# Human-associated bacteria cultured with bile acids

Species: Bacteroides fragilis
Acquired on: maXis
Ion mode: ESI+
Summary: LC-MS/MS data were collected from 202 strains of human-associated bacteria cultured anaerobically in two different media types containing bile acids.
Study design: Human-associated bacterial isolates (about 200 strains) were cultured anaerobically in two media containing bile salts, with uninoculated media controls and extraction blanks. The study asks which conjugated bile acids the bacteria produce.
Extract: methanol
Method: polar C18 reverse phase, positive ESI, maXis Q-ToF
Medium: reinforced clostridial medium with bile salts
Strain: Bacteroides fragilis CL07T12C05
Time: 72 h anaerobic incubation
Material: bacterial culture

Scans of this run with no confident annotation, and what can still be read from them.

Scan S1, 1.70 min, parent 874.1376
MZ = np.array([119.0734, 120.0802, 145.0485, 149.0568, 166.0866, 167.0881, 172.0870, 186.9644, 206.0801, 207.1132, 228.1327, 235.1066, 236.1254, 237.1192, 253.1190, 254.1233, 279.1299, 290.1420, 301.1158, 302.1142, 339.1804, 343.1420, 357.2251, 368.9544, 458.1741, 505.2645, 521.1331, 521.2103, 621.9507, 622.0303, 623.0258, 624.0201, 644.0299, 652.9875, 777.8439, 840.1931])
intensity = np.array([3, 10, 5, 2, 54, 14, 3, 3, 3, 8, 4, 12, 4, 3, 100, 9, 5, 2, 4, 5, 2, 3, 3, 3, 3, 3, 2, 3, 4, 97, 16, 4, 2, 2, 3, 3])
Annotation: Small ions: 166.0866 C9H12NO2+, 120.0802 C8H10N+.

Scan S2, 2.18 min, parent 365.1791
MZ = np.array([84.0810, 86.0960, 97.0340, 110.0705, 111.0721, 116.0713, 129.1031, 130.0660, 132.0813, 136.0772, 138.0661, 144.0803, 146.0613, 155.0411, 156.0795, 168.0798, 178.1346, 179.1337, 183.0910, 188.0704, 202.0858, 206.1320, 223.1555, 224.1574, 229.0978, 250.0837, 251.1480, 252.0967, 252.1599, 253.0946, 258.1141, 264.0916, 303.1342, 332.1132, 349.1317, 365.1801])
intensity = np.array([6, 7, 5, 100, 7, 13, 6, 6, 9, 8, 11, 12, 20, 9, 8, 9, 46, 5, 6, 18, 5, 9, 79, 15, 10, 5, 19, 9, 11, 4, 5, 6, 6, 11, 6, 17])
ion = ["C5H10N+", "C5H12N+", "", "C5H8N3+", "", "", "", "", "C9H10N+", "", "C6H8N3O+", "C10H10N+", "", "", "C11H10N+", "C12H10N+ loss of C3H16N3NaO5", "C12H18O+•", "", "C12H11N2+ loss of C3H15N2NaO5", "C11H10NO2+ loss of C4H16N3NaO3", "C12H12NO2+ loss of C3H14N3NaO3", "", "C11H19N4O+ loss of C4H7NaO4", "", "", "", "", "C11H14N3O4+ loss of C4H12NNaO", "C14H22NO3+ loss of CH4N3NaO2", "", "", "", "", "", "", "C15H26N4NaO5+ (precursor)"]
Annotation: Ion formula probably C15H26N4NaO5+. This ion alone may not settle the call. Confidence 0.72.

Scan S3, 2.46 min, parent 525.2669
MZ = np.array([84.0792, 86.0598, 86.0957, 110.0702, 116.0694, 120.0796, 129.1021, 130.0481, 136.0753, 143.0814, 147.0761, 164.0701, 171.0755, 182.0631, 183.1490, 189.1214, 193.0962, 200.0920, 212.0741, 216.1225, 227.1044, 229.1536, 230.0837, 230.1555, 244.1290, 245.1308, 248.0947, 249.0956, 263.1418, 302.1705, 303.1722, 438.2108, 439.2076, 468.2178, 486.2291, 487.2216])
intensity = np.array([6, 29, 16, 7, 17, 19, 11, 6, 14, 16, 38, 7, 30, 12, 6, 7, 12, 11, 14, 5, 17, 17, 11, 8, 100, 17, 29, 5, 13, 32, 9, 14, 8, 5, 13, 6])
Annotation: Small ions: 171.0755 C7H11N2O3+, 129.1021 C6H13N2O+, 120.0796 C8H10N+, 116.0694 C5H10NO2+, 110.0702 C5H8N3+, 86.0957 C5H12N+, 86.0598 C4H8NO+. Often a marker: 120.0796 (phenylalanine immonium), 86.0957 (leucine or isoleucine immonium); isomers are possible.

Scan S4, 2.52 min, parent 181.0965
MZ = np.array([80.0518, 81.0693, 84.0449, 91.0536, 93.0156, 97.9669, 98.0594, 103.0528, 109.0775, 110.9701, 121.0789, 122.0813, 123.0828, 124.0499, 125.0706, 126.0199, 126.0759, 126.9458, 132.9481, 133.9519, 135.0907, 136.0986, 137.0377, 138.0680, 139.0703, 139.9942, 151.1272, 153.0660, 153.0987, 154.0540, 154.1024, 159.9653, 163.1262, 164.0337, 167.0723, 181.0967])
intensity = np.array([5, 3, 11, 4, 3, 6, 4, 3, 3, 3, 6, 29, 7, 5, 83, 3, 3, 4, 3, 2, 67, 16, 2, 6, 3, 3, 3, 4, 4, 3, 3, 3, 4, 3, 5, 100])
ion = ["", "", "C4H6NO+ loss of C5H7NO", "C7H7+ loss of C2H6N2O2", "", "", "C5H8NO+ loss of C4H5NO", "", "", "", "", "", "", "", "C6H9N2O+ loss of C3H4O", "", "", "", "", "", "C8H11N2+ loss of CH2O2", "C8H12N2+•", "", "", "", "", "", "C7H9N2O2+ loss of C2H4", "", "", "", "", "", "", "", "C9H13N2O2+ (precursor)"]
Annotation: Composition C9H13N2O2+; not identified further. This scan alone may not settle the call. Confidence 0.96.

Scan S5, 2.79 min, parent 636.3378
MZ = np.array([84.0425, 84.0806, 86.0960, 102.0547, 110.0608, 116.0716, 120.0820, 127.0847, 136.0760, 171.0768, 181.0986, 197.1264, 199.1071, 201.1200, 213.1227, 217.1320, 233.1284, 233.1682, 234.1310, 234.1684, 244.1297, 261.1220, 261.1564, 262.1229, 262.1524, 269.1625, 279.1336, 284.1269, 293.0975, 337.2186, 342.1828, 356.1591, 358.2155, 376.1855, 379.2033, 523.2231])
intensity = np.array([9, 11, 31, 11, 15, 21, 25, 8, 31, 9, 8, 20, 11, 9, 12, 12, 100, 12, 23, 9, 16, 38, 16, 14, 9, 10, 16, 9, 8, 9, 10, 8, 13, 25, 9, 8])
ion = ["", "C5H10N+", "C5H12N+", "C4H8NO2+", "", "", "", "", "C8H10NO+", "C7H11N2O3+", "", "C8H15N5O+•", "C9H15N2O3+", "", "C10H17N2O3+", "C13H17N2O+", "C13H17N2O2+", "", "", "C11H24NO4+", "", "C14H17N2O3+", "", "", "", "", "C14H19N2O4+", "C17H18NO3+", "", "", "C24H24NO+", "C19H22N3O4+", "C25H28NO+", "C19H26N3O5+", "C28H27O+", ""]
Annotation: Ion C34H46N5O7+, likely [M+H]+ of C34H45N5O7; structure open. This scan alone may not settle the call. Confidence 0.91.

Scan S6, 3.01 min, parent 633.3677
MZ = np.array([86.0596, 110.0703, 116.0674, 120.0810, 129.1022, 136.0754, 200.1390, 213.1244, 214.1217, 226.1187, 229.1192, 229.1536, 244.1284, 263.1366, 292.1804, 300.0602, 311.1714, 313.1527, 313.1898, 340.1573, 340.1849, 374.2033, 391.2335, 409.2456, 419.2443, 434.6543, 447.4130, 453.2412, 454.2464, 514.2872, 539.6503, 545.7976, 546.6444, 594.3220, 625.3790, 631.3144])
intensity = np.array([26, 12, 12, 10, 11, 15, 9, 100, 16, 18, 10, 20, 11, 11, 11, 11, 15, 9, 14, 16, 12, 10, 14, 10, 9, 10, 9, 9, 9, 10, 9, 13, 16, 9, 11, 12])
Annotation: Small ions: 136.0754 C8H10NO+, 129.1022 C6H13N2O+, 120.0810 C8H10N+, 110.0703 C5H8N3+, 86.0596 C4H8NO+.

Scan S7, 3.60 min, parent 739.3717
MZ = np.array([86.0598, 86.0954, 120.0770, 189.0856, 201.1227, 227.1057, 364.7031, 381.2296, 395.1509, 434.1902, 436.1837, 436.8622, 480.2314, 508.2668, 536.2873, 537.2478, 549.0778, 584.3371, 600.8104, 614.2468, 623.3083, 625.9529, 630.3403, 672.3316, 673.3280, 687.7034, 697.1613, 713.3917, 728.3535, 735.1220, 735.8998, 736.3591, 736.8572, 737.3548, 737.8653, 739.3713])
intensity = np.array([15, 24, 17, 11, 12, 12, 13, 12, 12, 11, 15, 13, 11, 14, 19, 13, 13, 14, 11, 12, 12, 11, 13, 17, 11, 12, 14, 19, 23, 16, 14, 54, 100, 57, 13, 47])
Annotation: Losses from the precursor: C8H13NO5 to 536.2873. Small ions: 86.0954 C5H12N+, 86.0598 C4H8NO+. Often a marker: 86.0954 (leucine or isoleucine immonium); isomers are possible.

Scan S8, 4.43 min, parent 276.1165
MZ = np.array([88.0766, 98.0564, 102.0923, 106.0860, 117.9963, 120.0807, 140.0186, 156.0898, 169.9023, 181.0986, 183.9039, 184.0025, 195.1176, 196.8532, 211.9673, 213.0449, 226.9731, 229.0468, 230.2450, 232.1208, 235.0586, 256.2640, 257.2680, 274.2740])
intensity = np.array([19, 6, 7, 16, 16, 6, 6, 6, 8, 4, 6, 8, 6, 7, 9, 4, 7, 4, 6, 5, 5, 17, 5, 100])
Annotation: Small ions: 120.0807 C8H10N+, 106.0860 C4H12NO2+.
